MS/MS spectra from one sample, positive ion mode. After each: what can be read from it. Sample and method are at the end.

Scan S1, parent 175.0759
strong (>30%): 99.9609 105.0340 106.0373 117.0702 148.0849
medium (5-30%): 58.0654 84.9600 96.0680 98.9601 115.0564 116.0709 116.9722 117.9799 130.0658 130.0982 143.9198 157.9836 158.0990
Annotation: Ion formula probably C11H11O2+. The call may need more than this one scan. Some main peaks are unassigned, so the spectrum may be mixed. tR 10.2 min.

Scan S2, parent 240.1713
strong (>30%): 59.0495 [C3H7O+] 103.0757 [C5H11O2+] 164.0053 196.1341 [C11H18NO2+ (CH4N2 lost)]
medium (5-30%): 89.0599 96.0679 130.0864 [C6H12NO2+] 136.1205 149.0609 151.0763 [C9H11O2+ (C3H11N3 lost)] 163.0759 180.0662 184.0971 197.1082 207.9963 208.1347 222.1491 240.1716 [C12H22N3O2+ precursor]
Annotation: Ion formula C12H22N3O2+; adduct and structure open. A better scan would help confirm this. tR 10.2 min.

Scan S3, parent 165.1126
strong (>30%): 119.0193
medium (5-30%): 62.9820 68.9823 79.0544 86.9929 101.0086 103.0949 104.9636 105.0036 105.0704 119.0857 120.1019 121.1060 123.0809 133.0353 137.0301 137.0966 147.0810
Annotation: Ion formula probably C7H17O4+. The call may need more than this one scan. Some main peaks are unassigned, so the spectrum may be mixed. tR 10.3 min.

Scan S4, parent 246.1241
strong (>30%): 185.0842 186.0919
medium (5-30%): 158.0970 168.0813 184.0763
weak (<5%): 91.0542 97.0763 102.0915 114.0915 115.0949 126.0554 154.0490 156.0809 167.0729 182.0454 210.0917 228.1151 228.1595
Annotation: Formula candidates: C13H16N3O2+ (score 0.86, explains 77%). The first would be C13H15N3O2 as [M+H]+. If C13H16N3O2+: fragments: 186.0919 C12H12NO+, 184.0763 C12H10NO+, 168.0813 C12H10N+, 158.0970 C11H12N+. tR 10.3 min.

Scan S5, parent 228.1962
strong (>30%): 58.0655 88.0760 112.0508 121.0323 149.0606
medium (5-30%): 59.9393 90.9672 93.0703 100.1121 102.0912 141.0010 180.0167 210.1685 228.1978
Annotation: Ion formula probably C13H26NO2+. tR 10.4 min.

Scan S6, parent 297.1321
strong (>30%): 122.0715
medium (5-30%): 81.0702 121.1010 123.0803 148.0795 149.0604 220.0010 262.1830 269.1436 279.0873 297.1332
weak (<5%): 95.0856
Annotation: By mass alone: 122.0715 C6H8N3+, 81.0702 C6H9+. tR 10.4 min.

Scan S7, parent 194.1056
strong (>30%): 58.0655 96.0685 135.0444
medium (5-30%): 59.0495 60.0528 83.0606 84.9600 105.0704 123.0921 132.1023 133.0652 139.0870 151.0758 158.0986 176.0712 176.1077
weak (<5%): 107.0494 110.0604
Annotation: By mass alone: 151.0758 C9H11O2+, 139.0870 C7H11N2O+, 123.0921 C7H11N2+, 83.0606 C4H7N2+, 59.0495 C3H7O+, 58.0655 C3H8N+. tR 10.4 min.

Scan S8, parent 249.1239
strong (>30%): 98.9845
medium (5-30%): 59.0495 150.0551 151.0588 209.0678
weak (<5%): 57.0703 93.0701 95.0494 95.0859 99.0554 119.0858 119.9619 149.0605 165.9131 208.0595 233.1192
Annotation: By mass alone: 150.0551 C8H8NO2+, 59.0495 C3H7O+. tR 10.4 min.

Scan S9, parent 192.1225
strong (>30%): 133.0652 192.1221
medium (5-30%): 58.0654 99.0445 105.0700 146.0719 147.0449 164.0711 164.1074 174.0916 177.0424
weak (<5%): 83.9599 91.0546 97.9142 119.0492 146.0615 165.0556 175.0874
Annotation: By mass alone: 58.0654 C3H8N+. tR 10.4 min.

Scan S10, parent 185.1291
strong (>30%): 69.0701 [C5H9+] 93.0703 [C7H9+ (C2H8N2O2 lost)] 102.0917 [C5H12NO+ (C4H5NO lost)] 107.0859 [C8H11+ (CH6N2O2 lost)] 108.9613 111.0444 [C6H7O2+ (C3H10N2 lost)] 121.1015 125.0238 139.1124 149.0603 167.1072 185.1295 [C9H17N2O2+ precursor]
medium (5-30%): 81.0700 [C6H9+] 95.0860 [C7H11+ (C2H6N2O2 lost)] 97.0650 [C6H9O+ (C3H8N2O lost)] 109.0651 [C7H9O+ (C2H8N2O lost)] 125.0602 [C7H9O2+ (C2H8N2 lost)] 125.0965 [C8H13O+ (CH4N2O lost)]
Annotation: Ion formula probably C9H17N2O2+. The call may need more than this one scan. tR 10.5 min.

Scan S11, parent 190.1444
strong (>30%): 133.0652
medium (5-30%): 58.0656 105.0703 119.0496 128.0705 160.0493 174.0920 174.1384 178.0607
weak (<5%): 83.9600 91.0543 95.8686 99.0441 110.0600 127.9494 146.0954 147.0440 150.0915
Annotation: Ion formula C9H20NO3+; adduct and structure open. Some main peaks are unassigned, so the spectrum may be mixed. tR 10.5 min.

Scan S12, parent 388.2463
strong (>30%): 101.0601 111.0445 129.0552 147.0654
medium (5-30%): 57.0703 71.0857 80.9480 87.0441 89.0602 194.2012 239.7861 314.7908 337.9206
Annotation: By mass alone: 147.0654 C6H11O4+, 129.0552 C6H9O3+, 111.0445 C6H7O2+, 101.0601 C5H9O2+, 89.0602 C4H9O2+, 87.0441 C4H7O2+, 71.0857 C5H11+, 57.0703 C4H9+. tR 10.6 min.

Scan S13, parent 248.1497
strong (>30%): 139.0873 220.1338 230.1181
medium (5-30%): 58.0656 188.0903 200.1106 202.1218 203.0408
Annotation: Ion formula probably C11H22NO5+. The call may need more than this one scan. tR 10.7 min.

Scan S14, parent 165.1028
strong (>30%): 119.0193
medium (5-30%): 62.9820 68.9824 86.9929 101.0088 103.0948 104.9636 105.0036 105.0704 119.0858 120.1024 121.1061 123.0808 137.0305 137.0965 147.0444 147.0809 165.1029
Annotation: Ion formula probably C9H13N2O+. The call may need more than this one scan. Some main peaks are unassigned, so the spectrum may be mixed. tR 10.8 min.

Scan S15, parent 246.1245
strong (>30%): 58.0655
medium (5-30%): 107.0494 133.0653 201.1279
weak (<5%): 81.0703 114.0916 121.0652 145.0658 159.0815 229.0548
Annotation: Formula candidates: C13H16N3O2+ (score 0.83, explains 73%). The first would be C13H15N3O2 as [M+H]+. If C13H16N3O2+: main product ions: 133.0653 C9H9O+, 107.0494 C7H7O+, 58.0655 C3H8N+. tR 10.8 min.

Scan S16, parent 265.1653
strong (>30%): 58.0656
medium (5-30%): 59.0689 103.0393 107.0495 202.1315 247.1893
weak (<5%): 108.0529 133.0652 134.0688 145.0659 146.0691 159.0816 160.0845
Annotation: Ion formula probably C12H25O6+. A better scan would help confirm this. Some main peaks are unassigned, so the spectrum may be mixed. tR 10.8 min.

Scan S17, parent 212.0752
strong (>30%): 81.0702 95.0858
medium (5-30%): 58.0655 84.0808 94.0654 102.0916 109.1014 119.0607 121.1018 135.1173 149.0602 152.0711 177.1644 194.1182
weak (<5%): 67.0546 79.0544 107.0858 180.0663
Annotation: By mass alone: 152.0711 C8H10NO2+, 121.1018 C9H13+, 109.1014 C8H13+, 95.0858 C7H11+, 94.0654 C6H8N+, 84.0808 C5H10N+, 81.0702 C6H9+, 58.0655 C3H8N+. Formula candidates: C10H14NO2S+ (score 0.35, explains 76%). tR 10.8 min.

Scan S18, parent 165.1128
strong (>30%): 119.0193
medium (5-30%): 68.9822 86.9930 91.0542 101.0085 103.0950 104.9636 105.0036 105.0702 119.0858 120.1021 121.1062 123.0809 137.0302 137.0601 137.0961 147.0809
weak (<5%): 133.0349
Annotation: Ion formula probably C7H17O4+. The call may need more than this one scan. Some main peaks are unassigned, so the spectrum may be mixed. tR 10.9 min.

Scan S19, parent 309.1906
strong (>30%): 103.0392 [C4H7O3+]
medium (5-30%): 59.0496 [C3H7O+] 80.9483 203.2100 247.0948 260.9959
Annotation: Likely formula C14H28O7 ([M+H]+, ion C14H29O7+). A better scan would help confirm this. tR 10.9 min.
Ranked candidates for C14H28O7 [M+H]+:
- 2-[2-[2-[2-(2-butoxyethoxy)ethoxy]ethoxy]ethoxy]acetic acid, CCCCOCCOCCOCCOCCOCC(=O)O 0.05
- CCCCOC(=O)COCCOCCOCCOCCO 0.03
- CC(C)(C)OC(=O)COCCOCCOCCOCCO 0.03
- other 0.89

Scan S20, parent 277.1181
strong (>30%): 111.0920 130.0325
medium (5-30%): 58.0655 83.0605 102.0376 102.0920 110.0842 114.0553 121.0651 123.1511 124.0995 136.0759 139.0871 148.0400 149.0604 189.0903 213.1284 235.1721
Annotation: By mass alone: 139.0871 C7H11N2O+, 136.0759 C8H10NO+, 121.0651 C8H9O+, 114.0553 C5H8NO2+, 111.0920 C6H11N2+, 102.0920 C5H12NO+, 83.0605 C4H7N2+, 58.0655 C3H8N+. tR 11.0 min.

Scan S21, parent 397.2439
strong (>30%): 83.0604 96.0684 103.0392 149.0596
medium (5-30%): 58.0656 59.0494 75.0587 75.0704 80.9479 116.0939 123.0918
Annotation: By mass alone: 123.0918 C7H11N2+, 103.0392 C4H7O3+, 83.0604 C4H7N2+, 59.0494 C3H7O+, 58.0656 C3H8N+. tR 11.2 min.

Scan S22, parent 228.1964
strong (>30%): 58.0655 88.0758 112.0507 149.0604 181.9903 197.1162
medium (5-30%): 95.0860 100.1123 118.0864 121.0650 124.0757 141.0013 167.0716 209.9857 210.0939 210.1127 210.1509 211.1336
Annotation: Ion formula probably C13H26NO2+. tR 11.2 min.

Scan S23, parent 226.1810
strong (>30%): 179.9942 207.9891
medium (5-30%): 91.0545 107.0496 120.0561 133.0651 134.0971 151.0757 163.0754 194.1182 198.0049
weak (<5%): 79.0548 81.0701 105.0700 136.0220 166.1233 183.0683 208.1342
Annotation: Ion formula probably C13H24NO2+. The call may need more than this one scan. Some main peaks are unassigned, so the spectrum may be mixed. tR 11.3 min.

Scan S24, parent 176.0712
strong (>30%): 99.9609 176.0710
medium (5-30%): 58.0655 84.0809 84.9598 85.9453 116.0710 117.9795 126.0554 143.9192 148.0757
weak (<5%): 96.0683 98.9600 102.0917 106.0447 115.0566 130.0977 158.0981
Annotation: Ion formula probably C10H10NO2+. The call may need more than this one scan. tR 11.4 min.

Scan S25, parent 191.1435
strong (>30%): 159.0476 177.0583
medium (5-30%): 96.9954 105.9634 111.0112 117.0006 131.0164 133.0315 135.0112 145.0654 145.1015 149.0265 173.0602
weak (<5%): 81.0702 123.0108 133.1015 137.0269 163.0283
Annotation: Ion formula probably C13H19O+. Some main peaks are unassigned, so the spectrum may be mixed. tR 11.4 min.

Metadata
Acquired on: Q Exactive
Preparation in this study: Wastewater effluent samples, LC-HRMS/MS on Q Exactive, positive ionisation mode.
Material: wastewater effluent
Method: positive mode LC-MS/MS Q Exactive
Project: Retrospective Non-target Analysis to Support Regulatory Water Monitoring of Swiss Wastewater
